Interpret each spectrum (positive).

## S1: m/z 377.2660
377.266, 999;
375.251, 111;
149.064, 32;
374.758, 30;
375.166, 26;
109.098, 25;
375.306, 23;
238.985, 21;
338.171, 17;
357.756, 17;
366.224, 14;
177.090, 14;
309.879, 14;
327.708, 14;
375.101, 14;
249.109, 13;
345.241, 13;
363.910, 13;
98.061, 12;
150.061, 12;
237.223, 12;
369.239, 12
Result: Tentative composition C23H37O4+. A better scan would help confirm this. It comes off at 359 s.

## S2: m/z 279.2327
81.070, 999 = C6H9+;
95.086, 514 = C7H11+;
279.230, 501 = C18H31O2+ precursor;
109.096, 362;
82.073, 267;
223.167, 255 = C14H23O2+;
110.099, 230;
137.096, 206 = C9H13O+;
107.087, 173;
121.101, 148 = C9H13+;
187.155, 136;
97.105, 127;
93.070, 119 = C7H9+;
123.103, 119;
237.171, 119;
123.119, 115;
206.162, 115;
91.049, 111;
243.230, 111;
197.157, 103;
157.032, 99;
137.125, 95
Result: Likely formula C18H30O2 ([M+H]+, ion C18H31O2+). It comes off at 361 s.

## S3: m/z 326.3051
326.305, 999 = C20H40NO2+ precursor;
309.280, 139;
308.295, 62 = C20H38NO+;
265.251, 42 = C18H33O+;
95.085, 35 = C7H11+;
247.239, 32 = C18H31+;
81.067, 28;
83.084, 27;
310.282, 26;
135.116, 22 = C10H15+;
97.099, 21 = C7H13+;
123.116, 17 = C9H15+;
121.100, 15 = C9H13+;
111.116, 13 = C8H15+;
266.255, 12;
109.098, 11;
137.131, 10 = C10H17+;
165.163, 8 = C12H21+;
248.245, 7;
79.054, 5;
177.164, 5
Result: Composition C20H40NO2+; not identified further. Likely class: Organonitrogen compounds. It comes off at 362 s.

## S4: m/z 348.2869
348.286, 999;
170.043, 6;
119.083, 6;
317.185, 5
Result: Composition C20H39NNaO2+; not identified further. This ion alone may not settle the call. It comes off at 364 s.

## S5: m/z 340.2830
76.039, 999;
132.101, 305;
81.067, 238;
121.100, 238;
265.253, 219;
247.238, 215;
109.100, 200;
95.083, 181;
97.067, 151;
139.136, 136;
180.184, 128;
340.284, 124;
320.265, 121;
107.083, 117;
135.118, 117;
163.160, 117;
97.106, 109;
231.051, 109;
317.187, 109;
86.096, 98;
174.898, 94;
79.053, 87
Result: A weak lead: FA 18:1 amide of glycine, C20H37NO3, [M+H]+. It comes off at 364 s.

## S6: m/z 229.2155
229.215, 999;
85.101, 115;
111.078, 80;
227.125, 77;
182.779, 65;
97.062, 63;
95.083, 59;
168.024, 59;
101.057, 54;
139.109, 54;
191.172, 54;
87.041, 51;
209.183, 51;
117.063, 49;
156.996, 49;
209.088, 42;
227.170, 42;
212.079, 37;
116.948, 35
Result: Likely formula C14H28O2 ([M+H]+, ion C14H29O2+). It comes off at 366 s.

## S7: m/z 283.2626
237.220, 999 = C16H29O+;
219.209, 862 = C16H27+;
283.263, 551 = C18H35O2+ precursor;
220.214, 207;
97.099, 135;
83.084, 114;
135.116, 110 = C10H15+;
238.225, 108;
163.146, 99;
121.099, 97;
81.069, 85 = C6H9+;
123.115, 75 = C9H15+;
149.130, 73 = C11H17+;
97.064, 66 = C6H9O+;
167.144, 64;
195.209, 61 = C14H27+;
185.153, 51 = C11H21O2+;
137.131, 50 = C10H17+;
111.116, 50 = C8H15+;
109.102, 48;
95.084, 46 = C7H11+;
125.094, 45 = C8H13O+
Result: Likely formula C18H34O2 ([M+H]+, ion C18H35O2+). Likely class: Fatty Acyls. It comes off at 368 s.

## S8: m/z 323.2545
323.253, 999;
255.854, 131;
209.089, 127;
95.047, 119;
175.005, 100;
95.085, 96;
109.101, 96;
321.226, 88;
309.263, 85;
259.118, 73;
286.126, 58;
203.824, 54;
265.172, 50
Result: Composition C18H36NaO3+; not identified further. This ion alone may not settle the call. It comes off at 368 s.

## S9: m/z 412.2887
150.058, 999 = C5H12NO2S+;
364.277, 112;
410.295, 105;
294.212, 87;
91.053, 81 = C7H7+;
167.011, 78;
285.180, 74;
104.053, 71;
133.031, 71 = C5H9O2S+;
365.274, 71;
86.096, 68 = C5H12N+;
123.117, 68 = C9H15+;
152.059, 59;
318.275, 59;
146.102, 53;
325.168, 53;
209.152, 50 = C13H21O2+;
256.264, 50;
104.076, 40;
392.373, 34
Result: Likely formula C23H41NO3S ([M+H]+, ion C23H42NO3S+). Likely class: Carboxylic acids and derivatives. It comes off at 370 s.

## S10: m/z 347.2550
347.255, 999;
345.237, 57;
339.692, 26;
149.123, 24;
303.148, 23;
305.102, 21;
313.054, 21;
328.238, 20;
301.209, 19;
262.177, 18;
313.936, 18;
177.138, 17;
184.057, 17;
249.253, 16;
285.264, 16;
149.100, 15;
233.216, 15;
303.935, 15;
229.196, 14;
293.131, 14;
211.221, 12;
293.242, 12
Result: Tentative composition C22H35O3+. A better scan would help confirm this. It comes off at 371 s.

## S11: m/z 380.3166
118.085, 999 = C5H12NO2+;
100.076, 131 = C5H10NO+;
81.069, 106 = C6H9+;
311.194, 103;
123.115, 98 = C9H15+;
334.307, 87 = C22H40NO+;
147.111, 77;
137.124, 73;
229.151, 73;
287.029, 70;
97.065, 66 = C6H9O+;
329.200, 66;
91.058, 63;
163.149, 61;
354.204, 56;
97.101, 54 = C7H13+;
151.155, 54;
337.223, 54;
157.005, 52;
367.175, 52;
221.191, 47;
263.234, 47 = C18H31O+
Result: Likely formula C23H41NO3 ([M+H]+, ion C23H42NO3+). Likely class: Carboxylic acids and derivatives. It comes off at 375 s.

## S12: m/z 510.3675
142.025, 999 = C2H9NO4P+;
369.349, 602 = C27H45+;
370.352, 208;
147.116, 146 = C11H15+;
119.087, 129;
135.115, 120 = C10H15+;
109.100, 114 = C8H13+;
149.129, 109;
105.069, 97 = C8H9+;
259.238, 92;
139.143, 88;
161.133, 79;
224.070, 73;
219.147, 67;
123.118, 65;
235.259, 60;
97.099, 56;
237.219, 56 = C16H29O+;
81.068, 54 = C6H9+;
132.073, 54;
137.132, 52 = C10H17+;
247.245, 52
Result: Tentatively CC(C)CCCC(C)C1CCC2C3CC=C4CC(OP(=O)(O)OCCN)CCC4(C)C3CCC12C or a related isomer (C29H52NO4P, [M+H]+). Likely class: Steroids and steroid derivatives. It comes off at 377 s.
Candidates, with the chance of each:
  CC(C)CCCC(C)C1CCC2C3CC=C4CC(OP(=O)(O)OCCN)CCC4(C)C3CCC12C as [M+H]+ (37%)
  CC(C)CCCC(C)C1CCC2C3CC=C4CC(OP5(=O)OCCO5)CCC4(C)C3CCC12C as [M+NH4]+ (7%)
  not listed (56%)

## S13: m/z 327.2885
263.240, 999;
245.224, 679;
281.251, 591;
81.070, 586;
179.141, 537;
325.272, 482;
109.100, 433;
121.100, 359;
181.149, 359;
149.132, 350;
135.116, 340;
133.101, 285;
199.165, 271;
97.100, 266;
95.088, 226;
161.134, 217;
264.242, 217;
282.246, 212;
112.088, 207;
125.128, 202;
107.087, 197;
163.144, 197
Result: Composition C20H39O3+; not identified further. It comes off at 382 s.

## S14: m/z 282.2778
282.276, 999 = C18H36NO+ precursor;
247.240, 208 = C18H31+;
265.253, 164 = C18H33O+;
97.100, 141 = C7H13+;
135.116, 139 = C10H15+;
137.133, 120 = C10H17+;
111.120, 108;
121.101, 102 = C9H13+;
125.132, 94 = C9H17+;
170.158, 85;
266.250, 85;
83.085, 83 = C6H11+;
156.138, 77 = C9H18NO+;
248.244, 75;
114.091, 74 = C6H12NO+;
125.094, 71;
85.099, 65;
92.084, 63;
100.075, 62 = C5H10NO+;
99.080, 59 = C6H11O+;
243.233, 58;
153.122, 55
Result: Probably FA 18:1 amide, C18H35NO, as [M+H]+. It comes off at 384 s.

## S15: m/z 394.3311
86.095, 999 = C5H12N+;
132.101, 954 = C6H14NO2+;
81.070, 105 = C6H9+;
109.103, 87;
133.104, 84;
394.329, 83 = C24H44NO3+ precursor;
348.324, 57 = C23H42NO+;
87.094, 47;
119.084, 43 = C9H11+;
189.172, 42;
392.334, 42;
263.236, 40 = C18H31O+;
145.089, 34;
123.115, 32
Result: A weak lead: FA 18:2 amide of leucine, C24H43NO3, [M+H]+. It comes off at 391 s.

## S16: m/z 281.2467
83.084, 999;
97.100, 908 = C7H13+;
263.236, 649 = C18H31O+;
245.227, 539;
111.115, 434 = C8H15+;
109.100, 364 = C8H13+;
95.084, 307 = C7H11+;
81.069, 297 = C6H9+;
207.176, 276;
167.143, 259 = C11H19O+;
193.158, 256 = C13H21O+;
179.142, 241 = C12H19O+;
107.084, 231 = C8H11+;
133.101, 225 = C10H13+;
149.134, 195;
85.099, 183;
139.113, 181;
246.224, 180;
105.068, 178 = C8H9+;
125.130, 177;
185.158, 177;
135.114, 169
Result: Likely formula C18H32O2 ([M+H]+, ion C18H33O2+). Likely class: Fatty Acyls. It comes off at 391 s.

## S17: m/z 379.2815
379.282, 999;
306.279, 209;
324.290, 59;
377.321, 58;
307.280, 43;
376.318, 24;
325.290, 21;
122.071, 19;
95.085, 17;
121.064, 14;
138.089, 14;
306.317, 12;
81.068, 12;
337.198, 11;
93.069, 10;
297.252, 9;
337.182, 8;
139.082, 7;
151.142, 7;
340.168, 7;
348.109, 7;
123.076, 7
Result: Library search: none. Formula: undetermined. By mass alone: 95.085 C7H11+, 93.069 C7H9+. It comes off at 392 s.

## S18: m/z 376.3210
376.322, 999 = C24H42NO2+ precursor;
121.063, 366 = C8H9O+;
138.091, 168 = C8H12NO+;
340.275, 31;
122.064, 22;
139.100, 19;
223.215, 18;
337.172, 17;
123.063, 16;
225.042, 13;
328.329, 13;
93.069, 13;
239.235, 13;
249.182, 13;
83.087, 13;
122.085, 13;
176.992, 13;
122.103, 12;
91.052, 12;
312.274, 11
Result: Likely formula C24H41NO2 ([M+H]+, ion C24H42NO2+). A better scan would help confirm this. It comes off at 395 s.
Candidates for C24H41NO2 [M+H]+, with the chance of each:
  CCCCCCCCCCCCCCCC(=O)NCCc1cccc(O)c1 (in silico) (10%)
  N-[2-(4-hydroxyphenyl)ethyl]hexadecanamide, CCCCCCCCCCCCCCCC(=O)NCCc1ccc(O)cc1 (5%)
  not listed (85%)

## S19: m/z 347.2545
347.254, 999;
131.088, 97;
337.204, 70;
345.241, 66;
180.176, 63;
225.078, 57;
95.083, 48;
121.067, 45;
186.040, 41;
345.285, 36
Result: Tentative composition C20H36NaO3+. This ion alone may not settle the call. It comes off at 400 s.

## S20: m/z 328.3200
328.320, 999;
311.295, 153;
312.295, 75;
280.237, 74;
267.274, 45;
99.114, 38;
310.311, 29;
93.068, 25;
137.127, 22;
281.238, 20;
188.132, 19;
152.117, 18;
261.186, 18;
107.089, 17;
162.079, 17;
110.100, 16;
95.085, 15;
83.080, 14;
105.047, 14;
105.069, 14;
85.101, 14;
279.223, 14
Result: Composition C20H42NO2+; not identified further. It comes off at 401 s.

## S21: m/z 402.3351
402.335, 999 = C26H44NO2+ precursor;
121.063, 436 = C8H9O+;
138.091, 206 = C8H12NO+;
91.053, 38 = C7H7+;
122.067, 37;
265.247, 14;
139.096, 13;
149.059, 13
Result: Likely formula C26H43NO2 ([M+H]+, ion C26H44NO2+). Likely class: Phenols. It comes off at 402 s.

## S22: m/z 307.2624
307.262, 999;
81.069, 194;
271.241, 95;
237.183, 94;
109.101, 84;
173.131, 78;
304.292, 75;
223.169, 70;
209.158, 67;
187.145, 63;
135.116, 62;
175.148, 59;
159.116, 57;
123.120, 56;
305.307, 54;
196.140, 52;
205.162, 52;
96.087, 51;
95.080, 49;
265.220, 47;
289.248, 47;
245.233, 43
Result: Composition C20H35O2+; not identified further. It comes off at 406 s.

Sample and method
Organism: Homo sapiens
Instrument: maXis
This injection: extract: methanol-water (1:1); method: reverse phase C18, ESI positive, maXis II; clinical group: healthy; material: feces
Project: twin study
Keywords: fecal, NAFLD, twins
Accession: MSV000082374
